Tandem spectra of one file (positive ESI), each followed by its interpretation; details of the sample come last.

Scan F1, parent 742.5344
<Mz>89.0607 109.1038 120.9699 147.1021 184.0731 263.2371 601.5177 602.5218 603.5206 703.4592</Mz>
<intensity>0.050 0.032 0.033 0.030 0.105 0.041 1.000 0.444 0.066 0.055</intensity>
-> Composition C41H77NO8P+; not identified further. Eluted at 539 s.

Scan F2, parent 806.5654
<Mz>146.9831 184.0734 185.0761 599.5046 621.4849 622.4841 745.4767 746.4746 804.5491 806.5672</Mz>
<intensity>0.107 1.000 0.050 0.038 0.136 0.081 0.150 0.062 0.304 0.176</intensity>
<annotation>"" "" "" "" "C34H70O7P+ loss of C12H11NO" "" "" "" "" "precursor"</annotation>
-> Ion C46H81NO8P+, likely [M+H]+ of C46H80NO8P; structure open. A better scan would help confirm this. Confidence 0.86. Eluted at 542 s.

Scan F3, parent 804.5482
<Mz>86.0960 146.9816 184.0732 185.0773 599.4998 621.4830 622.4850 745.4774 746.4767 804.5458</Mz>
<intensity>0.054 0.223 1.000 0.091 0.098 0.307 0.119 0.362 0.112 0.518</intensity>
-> Mass differences fit C3H9N to 745.4774. Low-mass fragments fit 86.0960 C5H12N+. Eluted at 545 s.

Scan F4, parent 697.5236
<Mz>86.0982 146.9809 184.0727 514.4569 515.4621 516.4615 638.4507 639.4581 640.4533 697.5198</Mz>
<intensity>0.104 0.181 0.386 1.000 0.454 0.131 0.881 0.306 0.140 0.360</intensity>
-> Composition C37H75N2NaO6P+; not identified further. A better scan would help confirm this. Eluted at 549 s.

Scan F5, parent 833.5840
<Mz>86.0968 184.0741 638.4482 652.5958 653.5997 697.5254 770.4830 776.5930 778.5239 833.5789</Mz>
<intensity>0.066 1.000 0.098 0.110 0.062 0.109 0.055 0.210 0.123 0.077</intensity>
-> A weak lead: PC 40:7, C48H82NO8P, [M+H]+. What was isolated is the M+1 isotope of that ion. Confidence 0.66. Eluted at 551 s.

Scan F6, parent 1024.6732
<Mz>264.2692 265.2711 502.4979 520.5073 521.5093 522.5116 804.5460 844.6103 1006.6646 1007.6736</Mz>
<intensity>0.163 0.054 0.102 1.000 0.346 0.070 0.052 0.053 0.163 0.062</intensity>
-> Composition C52H98NO18+; not identified further. Much of the strong signal is not assigned to this ion. Eluted at 554 s.

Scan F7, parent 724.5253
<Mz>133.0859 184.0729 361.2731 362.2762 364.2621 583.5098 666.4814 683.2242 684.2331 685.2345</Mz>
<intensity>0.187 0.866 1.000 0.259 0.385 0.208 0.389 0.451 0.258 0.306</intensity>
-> Best ion formula, uncertain: C41H75NO7P+. Eluted at 555 s.

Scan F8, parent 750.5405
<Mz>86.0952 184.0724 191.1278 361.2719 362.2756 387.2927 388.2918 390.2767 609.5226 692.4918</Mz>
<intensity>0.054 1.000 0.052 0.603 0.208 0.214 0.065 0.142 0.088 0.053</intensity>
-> Composition C43H77NO7P+; not identified further. Eluted at 558 s.

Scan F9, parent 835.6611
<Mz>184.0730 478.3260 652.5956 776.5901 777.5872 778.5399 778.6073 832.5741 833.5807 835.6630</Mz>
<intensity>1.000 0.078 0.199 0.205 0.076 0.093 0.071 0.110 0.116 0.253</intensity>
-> Composition C47H93N2NaO6P+; not identified further. A better scan would help confirm this. Eluted at 560 s.

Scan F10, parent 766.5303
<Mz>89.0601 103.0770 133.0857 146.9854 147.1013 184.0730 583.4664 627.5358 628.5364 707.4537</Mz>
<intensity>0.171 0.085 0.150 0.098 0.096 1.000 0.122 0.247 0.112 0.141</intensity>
<annotation>"" "" "" "C4H4O4P+" "C7H15O3+" "" "" "C39H72NaO4+ loss of C2H6NO4P" "" ""</annotation>
-> Best ion formula, uncertain: C41H78NNaO8P+. Likely class: Glycerophospholipids. Another ion of the same compound would help confirm this. Confidence 0.89. Eluted at 561 s.

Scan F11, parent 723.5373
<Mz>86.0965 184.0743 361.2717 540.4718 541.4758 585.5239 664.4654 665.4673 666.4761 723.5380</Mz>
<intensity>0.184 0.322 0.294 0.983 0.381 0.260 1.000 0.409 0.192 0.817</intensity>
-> Low-mass fragments fit 86.0965 C5H12N+. Eluted at 563 s.

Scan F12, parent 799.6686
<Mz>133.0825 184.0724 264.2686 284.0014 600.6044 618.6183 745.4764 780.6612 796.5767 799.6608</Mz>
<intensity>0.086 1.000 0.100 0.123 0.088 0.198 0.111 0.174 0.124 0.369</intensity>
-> Best ion formula, uncertain: C46H92N2O6P+. Eluted at 564 s.

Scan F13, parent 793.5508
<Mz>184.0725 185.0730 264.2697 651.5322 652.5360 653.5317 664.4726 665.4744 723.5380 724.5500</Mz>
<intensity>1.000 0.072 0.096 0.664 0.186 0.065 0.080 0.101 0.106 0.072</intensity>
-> Best ion formula, uncertain: C45H79NO8P+. What was isolated is the M+1 isotope of that ion. Eluted at 564 s.

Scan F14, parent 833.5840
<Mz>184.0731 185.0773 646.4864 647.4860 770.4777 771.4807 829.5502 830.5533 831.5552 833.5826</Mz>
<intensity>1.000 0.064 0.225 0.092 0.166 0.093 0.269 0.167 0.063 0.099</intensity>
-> Probably PC 40:7, C48H82NO8P, as [M+H]+. What was isolated is the M+1 isotope of that ion. Confidence 0.81. Eluted at 566 s.

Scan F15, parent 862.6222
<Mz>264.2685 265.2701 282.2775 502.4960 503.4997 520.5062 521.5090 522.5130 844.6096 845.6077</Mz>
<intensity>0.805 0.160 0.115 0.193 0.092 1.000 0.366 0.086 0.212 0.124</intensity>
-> Composition C46H88NO13+; not identified further. A better scan would help confirm this. Eluted at 567 s.

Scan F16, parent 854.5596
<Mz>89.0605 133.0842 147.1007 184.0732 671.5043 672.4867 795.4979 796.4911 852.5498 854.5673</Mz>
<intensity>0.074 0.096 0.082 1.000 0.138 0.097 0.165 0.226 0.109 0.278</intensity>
<annotation>"" "" "" "" "" "" "C45H73NaO8P+ loss of C3H9N" "C44H72NNaO8P+ loss of C4H10" "" "precursor"</annotation>
-> Best ion formula, uncertain: C48H82NNaO8P+. Likely class: Glycerophospholipids. A better scan would help confirm this. Confidence 0.80. Eluted at 569 s.

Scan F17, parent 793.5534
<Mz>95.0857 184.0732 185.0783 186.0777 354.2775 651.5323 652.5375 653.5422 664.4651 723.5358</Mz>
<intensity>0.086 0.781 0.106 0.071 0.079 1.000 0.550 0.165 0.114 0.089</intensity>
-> Mass differences fit C2H8NO4P to 652.5375. Low-mass fragments fit 95.0857 C7H11+. Eluted at 573 s.

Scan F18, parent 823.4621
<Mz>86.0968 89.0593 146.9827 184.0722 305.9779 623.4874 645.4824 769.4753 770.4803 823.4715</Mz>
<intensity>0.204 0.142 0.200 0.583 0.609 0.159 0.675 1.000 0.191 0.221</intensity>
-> Low-mass fragments fit 89.0593 C4H9O2+, 86.0968 C5H12N+. Eluted at 575 s.

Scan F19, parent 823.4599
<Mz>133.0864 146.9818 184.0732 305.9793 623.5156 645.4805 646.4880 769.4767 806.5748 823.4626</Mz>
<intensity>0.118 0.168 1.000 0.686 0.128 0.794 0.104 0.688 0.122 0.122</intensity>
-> Unknown. Eluted at 577 s.

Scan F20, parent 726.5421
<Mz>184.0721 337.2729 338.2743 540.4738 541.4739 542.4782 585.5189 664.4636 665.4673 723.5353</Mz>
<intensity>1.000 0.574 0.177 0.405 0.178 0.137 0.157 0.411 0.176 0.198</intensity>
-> Composition C41H77NO7P+; not identified further. Eluted at 580 s.

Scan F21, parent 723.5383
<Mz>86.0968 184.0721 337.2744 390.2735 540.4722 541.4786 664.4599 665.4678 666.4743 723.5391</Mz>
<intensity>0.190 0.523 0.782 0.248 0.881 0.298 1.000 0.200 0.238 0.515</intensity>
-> Low-mass fragments fit 86.0968 C5H12N+. Ranked ion formulas (unconfirmed): C39H77N2NaO6P+ 0.12. Eluted at 580 s.

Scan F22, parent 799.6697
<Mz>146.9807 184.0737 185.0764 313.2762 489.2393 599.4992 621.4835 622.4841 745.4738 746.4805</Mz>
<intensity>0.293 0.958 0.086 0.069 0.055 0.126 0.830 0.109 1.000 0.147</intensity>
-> Best ion formula, uncertain: C46H92N2O6P+. Much of the strong signal is not assigned to this ion. Eluted at 582 s.

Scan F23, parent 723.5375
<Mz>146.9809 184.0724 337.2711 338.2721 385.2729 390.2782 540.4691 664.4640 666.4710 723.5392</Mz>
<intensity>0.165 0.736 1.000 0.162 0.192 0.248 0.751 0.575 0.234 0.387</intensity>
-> Best ion formula, uncertain: C39H77N2NaO6P+. Eluted at 583 s.

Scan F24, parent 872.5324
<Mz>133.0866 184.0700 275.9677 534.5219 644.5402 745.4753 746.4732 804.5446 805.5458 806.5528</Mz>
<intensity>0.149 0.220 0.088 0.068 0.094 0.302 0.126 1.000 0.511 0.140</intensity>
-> Best ion formula, uncertain: C47H80NNaO10P+. Another ion of the same compound would help confirm this. Eluted at 583 s.

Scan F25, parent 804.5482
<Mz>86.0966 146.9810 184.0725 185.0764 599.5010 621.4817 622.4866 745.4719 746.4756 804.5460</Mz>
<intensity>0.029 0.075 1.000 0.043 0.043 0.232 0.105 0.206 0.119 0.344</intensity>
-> Composition C46H79NO8P+; not identified further. Eluted at 584 s.

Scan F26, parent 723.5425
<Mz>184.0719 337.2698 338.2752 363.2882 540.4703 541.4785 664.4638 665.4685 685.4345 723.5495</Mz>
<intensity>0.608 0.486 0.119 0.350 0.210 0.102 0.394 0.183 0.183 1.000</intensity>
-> Best ion formula, uncertain: C41H76N2O6P+. Eluted at 590 s.

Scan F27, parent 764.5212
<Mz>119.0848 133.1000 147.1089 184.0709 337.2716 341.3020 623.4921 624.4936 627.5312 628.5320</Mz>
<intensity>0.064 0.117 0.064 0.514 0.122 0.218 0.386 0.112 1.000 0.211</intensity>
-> Composition C43H75NO8P+; not identified further. Eluted at 593 s.

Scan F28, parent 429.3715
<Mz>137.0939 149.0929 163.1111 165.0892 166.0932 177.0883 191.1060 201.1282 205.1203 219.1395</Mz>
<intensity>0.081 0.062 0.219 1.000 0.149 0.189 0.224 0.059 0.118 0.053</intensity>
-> Composition C29H49O2+; not identified further. A better scan would help confirm this. Much of the strong signal is not assigned to this ion. Eluted at 599 s.

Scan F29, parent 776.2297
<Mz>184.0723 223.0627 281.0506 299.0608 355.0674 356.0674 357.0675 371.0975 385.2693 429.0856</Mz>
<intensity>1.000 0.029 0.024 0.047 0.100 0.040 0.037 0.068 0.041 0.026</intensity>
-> Reads as siloxane background ion. A better scan would help confirm this. Confidence 0.93. Eluted at 599 s.

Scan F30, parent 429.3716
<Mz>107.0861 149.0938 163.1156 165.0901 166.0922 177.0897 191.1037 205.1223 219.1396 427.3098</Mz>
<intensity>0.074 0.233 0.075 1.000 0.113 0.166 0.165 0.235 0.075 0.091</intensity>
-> Composition C29H49O2+; not identified further. A better scan would help confirm this. Eluted at 600 s.

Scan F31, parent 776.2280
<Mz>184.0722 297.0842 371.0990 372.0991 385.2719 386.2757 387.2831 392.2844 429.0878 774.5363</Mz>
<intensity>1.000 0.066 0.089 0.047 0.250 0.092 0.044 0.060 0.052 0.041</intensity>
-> Reads as siloxane background ion. A better scan would help confirm this. Confidence 0.93. Eluted at 601 s.

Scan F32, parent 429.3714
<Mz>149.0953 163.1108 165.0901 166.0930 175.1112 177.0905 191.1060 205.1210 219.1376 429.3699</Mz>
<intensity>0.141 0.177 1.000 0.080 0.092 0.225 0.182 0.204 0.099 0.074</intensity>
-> Composition C29H49O2+; not identified further. A better scan would help confirm this. Eluted at 606 s.

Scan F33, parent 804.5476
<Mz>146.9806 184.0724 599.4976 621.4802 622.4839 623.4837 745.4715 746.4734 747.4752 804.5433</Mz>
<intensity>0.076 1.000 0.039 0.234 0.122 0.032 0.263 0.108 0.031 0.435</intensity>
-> Composition C46H79NO8P+; not identified further. Eluted at 616 s.

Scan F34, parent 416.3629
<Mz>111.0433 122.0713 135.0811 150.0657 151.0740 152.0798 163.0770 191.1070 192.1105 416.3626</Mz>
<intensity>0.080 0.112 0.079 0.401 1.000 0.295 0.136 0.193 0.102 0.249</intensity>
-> Low-mass fragments fit 135.0811 C9H11O+, 122.0713 C6H8N3+. Eluted at 618 s.

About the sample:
Organism or sample type: Homo sapiens
Instrument: maXis
Material: blood serum
Clinical group: inflammatory bowel disease
Project: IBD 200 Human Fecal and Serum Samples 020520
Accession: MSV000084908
